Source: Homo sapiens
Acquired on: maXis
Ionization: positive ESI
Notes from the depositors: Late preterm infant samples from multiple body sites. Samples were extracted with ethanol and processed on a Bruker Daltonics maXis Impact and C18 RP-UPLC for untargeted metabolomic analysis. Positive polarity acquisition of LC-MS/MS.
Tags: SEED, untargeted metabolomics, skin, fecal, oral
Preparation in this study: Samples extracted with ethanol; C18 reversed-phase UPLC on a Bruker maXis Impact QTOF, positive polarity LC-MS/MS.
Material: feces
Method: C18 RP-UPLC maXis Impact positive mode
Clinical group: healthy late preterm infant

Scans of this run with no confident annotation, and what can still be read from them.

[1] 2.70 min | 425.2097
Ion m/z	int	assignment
91.059	4	C4H11S+
114.059	5
116.075	16
120.086	13	C5H14NS+
132.086	7	C6H14NS+
144.086	5	C7H14NS+
162.098	6
171.087	4
198.099	14
202.095	6
228.112	6
246.123	14
247.129	6
263.149	12	C16H23OS+
264.134	100
265.137	17
341.164	48
342.167	10
389.187	44	C21H29N2O3S+ loss of 2 H2O
390.192	9
407.202	9	C21H31N2O4S+ loss of H2O
Call: Tentative composition C21H33N2O5S+. Another ion of the same compound would help confirm this. Confidence 0.52.

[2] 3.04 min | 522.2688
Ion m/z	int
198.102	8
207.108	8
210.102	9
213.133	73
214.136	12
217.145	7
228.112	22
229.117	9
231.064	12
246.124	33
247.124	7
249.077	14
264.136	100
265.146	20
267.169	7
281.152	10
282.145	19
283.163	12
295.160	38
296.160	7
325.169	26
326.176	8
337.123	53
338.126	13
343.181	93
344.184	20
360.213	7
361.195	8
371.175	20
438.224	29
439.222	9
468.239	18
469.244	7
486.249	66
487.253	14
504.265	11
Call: Mass differences fit 2 H2O to 486.249, 3 H2O to 468.239. Formula: undetermined. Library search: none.

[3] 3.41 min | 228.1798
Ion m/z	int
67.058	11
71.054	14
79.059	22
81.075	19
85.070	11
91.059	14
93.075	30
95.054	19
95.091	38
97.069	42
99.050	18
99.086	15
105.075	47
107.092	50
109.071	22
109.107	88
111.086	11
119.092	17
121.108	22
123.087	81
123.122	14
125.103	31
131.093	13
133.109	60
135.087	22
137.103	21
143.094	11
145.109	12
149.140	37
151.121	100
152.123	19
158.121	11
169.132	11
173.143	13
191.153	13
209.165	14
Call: Fragments with one fitting formula: 149.140 C5H17N4O+. Formula: undetermined. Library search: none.
